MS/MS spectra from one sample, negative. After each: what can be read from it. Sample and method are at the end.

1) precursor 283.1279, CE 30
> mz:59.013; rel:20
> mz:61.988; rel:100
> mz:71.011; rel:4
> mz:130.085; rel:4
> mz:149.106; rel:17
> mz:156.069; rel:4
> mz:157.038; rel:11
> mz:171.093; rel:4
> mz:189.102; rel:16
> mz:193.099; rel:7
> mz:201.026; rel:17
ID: Tentative formulas, best first: C13H19N2O5- 0.51. If C13H19N2O5-: fragments: 193.099 C10H13N2O2-, 189.102 C11H13N2O-, 59.013 C2H3O2-. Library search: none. It comes off at 267 s.

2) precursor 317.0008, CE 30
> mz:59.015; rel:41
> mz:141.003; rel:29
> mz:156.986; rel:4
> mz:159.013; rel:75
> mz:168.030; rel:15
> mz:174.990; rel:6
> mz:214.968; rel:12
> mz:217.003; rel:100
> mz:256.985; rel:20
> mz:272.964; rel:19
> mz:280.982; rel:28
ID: Mass differences fit 2 H2O to 280.982. By mass alone: 59.015 C2H3O2-. Formula: undetermined. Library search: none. It comes off at 267 s.

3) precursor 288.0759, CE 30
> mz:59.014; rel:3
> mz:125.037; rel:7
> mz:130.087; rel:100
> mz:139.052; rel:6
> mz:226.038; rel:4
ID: Formula: undetermined. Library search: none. It comes off at 267 s.

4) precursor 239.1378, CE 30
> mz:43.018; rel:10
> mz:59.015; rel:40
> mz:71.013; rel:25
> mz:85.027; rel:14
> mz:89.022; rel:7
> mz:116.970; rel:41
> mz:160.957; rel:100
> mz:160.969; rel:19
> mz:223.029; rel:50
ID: By mass alone: 71.013 C3H3O2-, 59.015 C2H3O2-, 43.018 C2H3O-. Formula: undetermined. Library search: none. The spectrum may be mixed. It comes off at 270 s.

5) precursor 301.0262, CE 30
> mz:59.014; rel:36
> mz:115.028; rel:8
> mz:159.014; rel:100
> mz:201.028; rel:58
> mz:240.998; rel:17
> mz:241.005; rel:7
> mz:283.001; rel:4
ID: By mass alone: 59.014 C2H3O2-. Tentative formulas, best first: C14H9N2O4S- 0.26. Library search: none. It comes off at 268 s.

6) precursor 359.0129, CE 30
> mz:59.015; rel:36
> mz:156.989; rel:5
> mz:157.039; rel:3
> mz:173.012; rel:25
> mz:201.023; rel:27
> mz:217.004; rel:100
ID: By mass alone: 59.015 C2H3O2-. Tentative formulas, best first: C13H13Cl2N4O2S- 0.14. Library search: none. It comes off at 269 s.

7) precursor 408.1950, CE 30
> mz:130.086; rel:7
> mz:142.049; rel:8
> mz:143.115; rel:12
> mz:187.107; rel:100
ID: Tentative formulas, best first: C20H30N3O4S- 0.13. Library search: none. It comes off at 268 s.

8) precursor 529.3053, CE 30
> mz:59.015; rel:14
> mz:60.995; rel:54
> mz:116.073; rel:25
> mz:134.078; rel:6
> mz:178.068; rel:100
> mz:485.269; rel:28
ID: By mass alone: 116.073 C5H10NO2-, 59.015 C2H3O2-. Formula: undetermined. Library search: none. It comes off at 265 s.

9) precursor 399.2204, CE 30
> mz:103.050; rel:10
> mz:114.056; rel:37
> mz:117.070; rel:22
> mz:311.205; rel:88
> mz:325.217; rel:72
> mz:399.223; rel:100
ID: Ion formula C18H31N4O6-; adduct and structure open. This scan alone may not settle the call. It comes off at 263 s.

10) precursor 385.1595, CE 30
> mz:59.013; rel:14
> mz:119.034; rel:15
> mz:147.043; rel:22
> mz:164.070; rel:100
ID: Best ion formula, uncertain: C17H25N2O8-. It comes off at 266 s.
Peak assignments: 164.070: C9H10NO2-; 147.043: C9H7O2-; 119.034: C4H7O4-; 59.013: C2H3O2-

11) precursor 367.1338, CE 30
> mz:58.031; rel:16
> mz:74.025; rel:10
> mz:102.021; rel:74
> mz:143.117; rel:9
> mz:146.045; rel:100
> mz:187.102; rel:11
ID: By mass alone: 102.021 C3H4NO3-, 74.025 C2H4NO2-, 58.031 C2H4NO-. Formula: undetermined. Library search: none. It comes off at 268 s.

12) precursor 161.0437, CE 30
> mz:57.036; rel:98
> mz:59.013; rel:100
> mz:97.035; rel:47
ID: Best ion formula, uncertain: C6H9O5-. Some main peaks are unassigned, so the spectrum may be mixed. It comes off at 268 s.

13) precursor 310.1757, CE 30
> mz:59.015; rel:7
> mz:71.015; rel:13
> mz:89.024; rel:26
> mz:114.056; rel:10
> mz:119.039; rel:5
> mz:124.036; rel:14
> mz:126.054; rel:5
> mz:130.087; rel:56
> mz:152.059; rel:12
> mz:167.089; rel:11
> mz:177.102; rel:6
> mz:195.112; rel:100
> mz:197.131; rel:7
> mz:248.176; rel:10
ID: Likely Val-pro-pro, CC(C)C(N)C(=O)N1CCCC1C(=O)N1CCCC1C(=O)O or a close isomer (C15H25N3O4, [M-H]-). It comes off at 267 s.
Chance of each structure for C15H25N3O4 [M-H]-: Pro-Val-Pro, CC(C)C(NC(=O)C1CCCN1)C(=O)N1CCCC1C(=O)O, p=0.30; Val-pro-pro, CC(C)C(N)C(=O)N1CCCC1C(=O)N1CCCC1C(=O)O, p=0.23; other, p=0.47
Peak assignments: 248.176: C14H22N3O- loss of CH2O3; 197.131: C10H17N2O2-; 195.112: C10H15N2O2-; 177.102: C10H13N2O-; 130.087: C6H12NO2-; 126.054: C6H8NO2-; 114.056: C5H8NO2-; 89.024: C3H5O3-; 71.015: C3H3O2-; 59.015: C2H3O2-

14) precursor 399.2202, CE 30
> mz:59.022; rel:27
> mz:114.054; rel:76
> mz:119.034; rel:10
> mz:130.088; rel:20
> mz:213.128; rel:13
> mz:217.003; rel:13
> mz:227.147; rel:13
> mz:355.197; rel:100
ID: Likely formula C18H32N4O6 ([M-H]-, ion C18H31N4O6-). Class: Polypeptides. This scan alone may not settle the call. It comes off at 265 s.
Peak assignments: 355.197: C16H27N4O5- loss of C2H4O; 213.128: C15H17O-; 130.088: C6H12NO2-

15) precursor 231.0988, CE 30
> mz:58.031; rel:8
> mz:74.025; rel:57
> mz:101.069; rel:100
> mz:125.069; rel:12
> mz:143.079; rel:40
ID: Best ion formula, uncertain: C9H15N2O5-. This scan alone may not settle the call. It comes off at 265 s.

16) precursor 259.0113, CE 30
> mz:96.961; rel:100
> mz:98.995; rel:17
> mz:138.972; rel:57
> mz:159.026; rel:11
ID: Best ion formula, uncertain: C6H11O9S-. It comes off at 270 s.
Chance of each structure for C6H12O9S [M-H]-: galactose 6-sulfate, O=S(=O)(O)OCC1OC(O)C(O)C(O)C1O, p=0.43; 3-O-sulfo-galactopyranose, O=S(=O)(O)OC1C(O)C(O)OC(CO)C1O, p=0.03; other, p=0.54
Peak assignments: 96.961: HO4S-

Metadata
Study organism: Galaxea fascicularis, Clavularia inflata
Instrument: ABI Sciex 6600 TripleTOF
Preparation in this study: Frozen holobiont ground, extracted with methanol/acetonitrile/water (2:2:1), dried, reconstituted in acetonitrile/water; HILIC (BEH Amide) LC-MS/MS on TripleTOF 6600, IDA, positive and negative modes.
Treatment: heat stress (33 °C)
Material: whole coral holobiont
Time: 72 h
Method: HILIC, negative mode
Study: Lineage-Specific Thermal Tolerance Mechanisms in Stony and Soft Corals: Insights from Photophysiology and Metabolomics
